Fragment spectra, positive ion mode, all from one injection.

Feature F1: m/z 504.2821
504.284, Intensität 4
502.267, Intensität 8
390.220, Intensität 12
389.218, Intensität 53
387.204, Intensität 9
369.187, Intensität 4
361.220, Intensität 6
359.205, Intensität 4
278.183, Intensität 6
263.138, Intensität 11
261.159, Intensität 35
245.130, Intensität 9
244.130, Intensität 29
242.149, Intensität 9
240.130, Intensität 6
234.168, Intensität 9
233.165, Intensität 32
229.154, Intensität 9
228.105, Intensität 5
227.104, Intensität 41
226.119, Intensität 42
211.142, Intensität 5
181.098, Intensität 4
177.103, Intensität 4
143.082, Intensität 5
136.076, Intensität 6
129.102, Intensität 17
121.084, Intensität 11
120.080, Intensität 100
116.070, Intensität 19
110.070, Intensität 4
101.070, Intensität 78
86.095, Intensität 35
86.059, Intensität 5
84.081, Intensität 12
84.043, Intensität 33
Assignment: Ion formula probably C25H38N5O6+. A better scan would help confirm this. Confidence 0.72. RT 2.5 min.
Ranked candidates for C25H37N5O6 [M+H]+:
- CC(C)CC(NC(=O)C(N)Cc1ccccc1)C(=O)NC(CCC(N)=O)C(=O)N1CCCC1C(=O)O (in silico) (0.12)
- not listed (0.88)

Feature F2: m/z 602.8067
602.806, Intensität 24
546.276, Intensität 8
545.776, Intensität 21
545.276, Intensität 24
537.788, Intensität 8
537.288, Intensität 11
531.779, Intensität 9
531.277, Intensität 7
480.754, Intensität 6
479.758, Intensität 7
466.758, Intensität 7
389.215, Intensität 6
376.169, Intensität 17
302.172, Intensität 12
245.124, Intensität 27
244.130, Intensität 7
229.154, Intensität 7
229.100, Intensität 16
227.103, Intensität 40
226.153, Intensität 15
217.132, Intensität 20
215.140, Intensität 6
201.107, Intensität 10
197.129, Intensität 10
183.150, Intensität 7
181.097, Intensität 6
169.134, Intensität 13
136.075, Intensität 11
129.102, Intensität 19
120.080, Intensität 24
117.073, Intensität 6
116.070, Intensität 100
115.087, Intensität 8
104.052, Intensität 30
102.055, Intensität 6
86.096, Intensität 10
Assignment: Fragments with one fitting formula: 169.134 C9H17N2O+, 116.070 C5H10NO2+, 115.087 C5H11N2O+, 102.055 C4H8NO2+, 86.096 C5H12N+. RT 2.6 min.

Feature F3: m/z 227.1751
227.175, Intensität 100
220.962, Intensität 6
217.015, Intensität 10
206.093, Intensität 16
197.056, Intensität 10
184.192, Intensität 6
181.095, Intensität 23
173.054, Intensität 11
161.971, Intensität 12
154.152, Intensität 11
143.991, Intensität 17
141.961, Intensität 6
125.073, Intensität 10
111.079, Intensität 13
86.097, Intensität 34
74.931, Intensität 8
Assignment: C12H23N2O2+; most likely C12H22N2O2 as [M+H]+. No structure assigned. RT 5.0 min.

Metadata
Source given for the study: Homo sapiens
Mass spectrometer: maXis
Preparation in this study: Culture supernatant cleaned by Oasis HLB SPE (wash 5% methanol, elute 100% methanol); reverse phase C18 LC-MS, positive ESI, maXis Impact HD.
This injection: method: C18 reverse phase, positive ESI, maXis Impact HD; strain: Lactobacillus gasseri EX336960VC15; medium: brain heart infusion broth; material: culture supernatant; setting: anaerobic; extract: SPE, 100% methanol elution
Project: HMP cultures full set
